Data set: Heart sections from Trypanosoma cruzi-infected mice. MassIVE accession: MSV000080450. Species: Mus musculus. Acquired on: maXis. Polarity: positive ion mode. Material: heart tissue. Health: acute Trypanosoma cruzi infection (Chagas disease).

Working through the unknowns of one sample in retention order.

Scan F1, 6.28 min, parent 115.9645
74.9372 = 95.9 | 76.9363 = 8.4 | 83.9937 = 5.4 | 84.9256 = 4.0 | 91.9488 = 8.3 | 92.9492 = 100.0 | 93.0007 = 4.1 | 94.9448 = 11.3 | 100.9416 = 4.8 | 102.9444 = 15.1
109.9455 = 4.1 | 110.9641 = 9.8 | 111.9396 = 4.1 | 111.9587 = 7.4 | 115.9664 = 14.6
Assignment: Likely inorganic or metal-containing ion.

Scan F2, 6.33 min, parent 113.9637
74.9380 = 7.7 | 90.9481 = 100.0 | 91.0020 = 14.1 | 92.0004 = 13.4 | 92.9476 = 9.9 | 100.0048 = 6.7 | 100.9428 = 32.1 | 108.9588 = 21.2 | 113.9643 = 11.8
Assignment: Probably not a sample metabolite as such: iron adduct ion, FeC2H4NO+. This scan alone may not settle the call.

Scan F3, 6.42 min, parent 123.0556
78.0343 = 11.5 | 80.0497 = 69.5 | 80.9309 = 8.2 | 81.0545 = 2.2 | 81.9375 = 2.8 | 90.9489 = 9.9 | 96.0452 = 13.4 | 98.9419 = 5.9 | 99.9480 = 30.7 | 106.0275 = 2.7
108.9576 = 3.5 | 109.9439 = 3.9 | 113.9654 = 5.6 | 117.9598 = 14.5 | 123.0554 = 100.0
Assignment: Likely Nicotinamide, NC(=O)c1cccnc1 (C6H6N2O, [M+H]+). Likely class: Pyridines and derivatives. This scan alone may not settle the call.
Possible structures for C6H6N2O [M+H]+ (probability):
  Nicotinamide, NC(=O)c1cccnc1: 0.84
  not listed: 0.16
Peak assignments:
  m/z 123.0554 C6H7N2O+ precursor
  m/z 96.0452 C5H6NO+
  m/z 80.0497 C5H6N+
  m/z 78.0343 C5H4N+

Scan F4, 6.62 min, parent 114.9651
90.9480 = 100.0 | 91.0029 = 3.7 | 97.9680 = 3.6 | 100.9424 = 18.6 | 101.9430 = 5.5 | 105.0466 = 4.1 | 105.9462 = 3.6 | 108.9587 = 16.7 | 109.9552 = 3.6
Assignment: Likely inorganic or metal-containing ion.

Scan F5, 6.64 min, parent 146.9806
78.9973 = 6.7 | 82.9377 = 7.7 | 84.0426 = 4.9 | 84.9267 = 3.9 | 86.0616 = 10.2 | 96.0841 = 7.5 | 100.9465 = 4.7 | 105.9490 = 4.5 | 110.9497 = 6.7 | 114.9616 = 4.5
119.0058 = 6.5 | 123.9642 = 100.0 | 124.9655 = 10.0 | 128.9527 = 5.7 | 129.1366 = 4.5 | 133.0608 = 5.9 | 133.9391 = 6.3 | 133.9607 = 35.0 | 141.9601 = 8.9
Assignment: Likely inorganic or metal-containing ion. This scan alone may not settle the call.

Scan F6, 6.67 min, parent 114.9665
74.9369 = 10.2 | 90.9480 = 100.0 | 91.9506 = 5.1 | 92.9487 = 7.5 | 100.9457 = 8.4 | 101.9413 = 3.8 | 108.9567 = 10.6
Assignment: Likely inorganic or metal-containing ion.

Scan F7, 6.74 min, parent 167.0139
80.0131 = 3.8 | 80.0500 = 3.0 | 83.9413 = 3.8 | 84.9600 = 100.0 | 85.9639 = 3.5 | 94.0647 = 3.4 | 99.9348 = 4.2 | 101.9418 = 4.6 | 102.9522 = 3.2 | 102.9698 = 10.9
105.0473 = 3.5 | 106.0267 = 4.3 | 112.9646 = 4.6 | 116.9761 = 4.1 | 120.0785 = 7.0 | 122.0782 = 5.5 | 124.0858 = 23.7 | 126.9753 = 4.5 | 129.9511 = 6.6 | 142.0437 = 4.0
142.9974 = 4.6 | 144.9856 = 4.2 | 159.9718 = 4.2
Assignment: Likely inorganic or metal-containing ion.

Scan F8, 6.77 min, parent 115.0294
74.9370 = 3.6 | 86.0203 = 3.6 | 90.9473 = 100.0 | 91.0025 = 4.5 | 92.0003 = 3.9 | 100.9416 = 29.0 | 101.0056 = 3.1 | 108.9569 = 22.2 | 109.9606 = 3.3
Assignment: Likely inorganic or metal-containing ion.

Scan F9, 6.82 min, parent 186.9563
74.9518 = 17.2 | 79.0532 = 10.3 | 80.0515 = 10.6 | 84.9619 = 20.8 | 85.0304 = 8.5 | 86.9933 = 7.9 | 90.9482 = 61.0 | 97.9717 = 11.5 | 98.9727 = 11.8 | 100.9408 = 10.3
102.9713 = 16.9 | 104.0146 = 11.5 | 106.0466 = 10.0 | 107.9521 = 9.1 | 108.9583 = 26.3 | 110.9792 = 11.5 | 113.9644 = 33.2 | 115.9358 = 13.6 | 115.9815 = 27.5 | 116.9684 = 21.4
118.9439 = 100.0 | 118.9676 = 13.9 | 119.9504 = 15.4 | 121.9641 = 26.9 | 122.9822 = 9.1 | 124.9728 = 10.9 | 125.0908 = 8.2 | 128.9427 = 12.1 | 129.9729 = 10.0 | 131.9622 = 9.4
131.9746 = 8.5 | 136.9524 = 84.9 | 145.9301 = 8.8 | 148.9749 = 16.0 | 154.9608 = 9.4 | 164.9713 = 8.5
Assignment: Likely inorganic or metal-containing ion. This scan alone may not settle the call.

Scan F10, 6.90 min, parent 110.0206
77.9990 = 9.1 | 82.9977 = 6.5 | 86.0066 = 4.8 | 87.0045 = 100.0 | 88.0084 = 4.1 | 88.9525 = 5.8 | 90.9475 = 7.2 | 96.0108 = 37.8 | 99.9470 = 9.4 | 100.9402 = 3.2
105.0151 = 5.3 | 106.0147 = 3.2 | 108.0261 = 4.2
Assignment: Probably not a sample metabolite as such: magnesium adduct ion, MgC2H4N3O+. This scan alone may not settle the call.

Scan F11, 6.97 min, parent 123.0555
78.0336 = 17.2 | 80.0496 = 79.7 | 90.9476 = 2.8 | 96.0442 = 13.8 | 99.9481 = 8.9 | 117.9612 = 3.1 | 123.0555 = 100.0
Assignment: Likely Nicotinamide, NC(=O)c1cccnc1 (C6H6N2O, [M+H]+). Likely class: Pyridines and derivatives.
Possible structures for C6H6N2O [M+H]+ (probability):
  Nicotinamide, NC(=O)c1cccnc1: 0.86
  not listed: 0.14
Peak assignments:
  m/z 123.0555 C6H7N2O+ precursor
  m/z 96.0442 C5H6NO+
  m/z 80.0496 C5H6N+
  m/z 78.0336 C5H4N+

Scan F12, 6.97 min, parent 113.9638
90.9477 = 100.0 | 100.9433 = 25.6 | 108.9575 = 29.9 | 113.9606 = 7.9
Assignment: Likely inorganic or metal-containing ion.

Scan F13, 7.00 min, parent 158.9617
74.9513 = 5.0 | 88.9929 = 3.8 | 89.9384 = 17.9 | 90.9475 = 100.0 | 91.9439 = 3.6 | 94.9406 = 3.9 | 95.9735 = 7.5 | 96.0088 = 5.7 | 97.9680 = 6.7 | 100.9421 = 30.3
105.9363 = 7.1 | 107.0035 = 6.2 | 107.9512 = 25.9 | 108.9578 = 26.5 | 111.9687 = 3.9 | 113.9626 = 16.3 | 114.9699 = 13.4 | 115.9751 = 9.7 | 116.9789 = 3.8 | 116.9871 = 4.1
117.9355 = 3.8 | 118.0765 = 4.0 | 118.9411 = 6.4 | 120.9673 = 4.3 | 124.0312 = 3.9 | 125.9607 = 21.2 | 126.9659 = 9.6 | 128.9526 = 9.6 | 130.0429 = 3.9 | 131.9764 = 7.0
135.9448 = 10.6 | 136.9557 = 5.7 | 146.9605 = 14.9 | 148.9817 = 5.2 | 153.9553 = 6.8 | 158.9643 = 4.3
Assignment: Likely inorganic or metal-containing ion.

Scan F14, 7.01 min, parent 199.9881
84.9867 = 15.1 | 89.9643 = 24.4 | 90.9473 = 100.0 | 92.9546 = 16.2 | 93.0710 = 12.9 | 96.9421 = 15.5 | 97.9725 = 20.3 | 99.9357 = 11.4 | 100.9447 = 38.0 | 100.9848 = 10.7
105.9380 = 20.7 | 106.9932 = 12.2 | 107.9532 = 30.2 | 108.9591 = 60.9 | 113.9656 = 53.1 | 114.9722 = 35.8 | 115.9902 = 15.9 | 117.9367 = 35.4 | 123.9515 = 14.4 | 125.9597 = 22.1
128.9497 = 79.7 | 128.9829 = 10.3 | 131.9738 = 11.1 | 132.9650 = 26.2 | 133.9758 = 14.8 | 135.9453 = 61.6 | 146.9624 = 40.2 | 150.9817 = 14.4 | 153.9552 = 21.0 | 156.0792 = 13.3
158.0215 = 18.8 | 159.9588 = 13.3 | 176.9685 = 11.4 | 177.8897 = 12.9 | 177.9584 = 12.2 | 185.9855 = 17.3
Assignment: Likely inorganic or metal-containing ion. This scan alone may not settle the call.
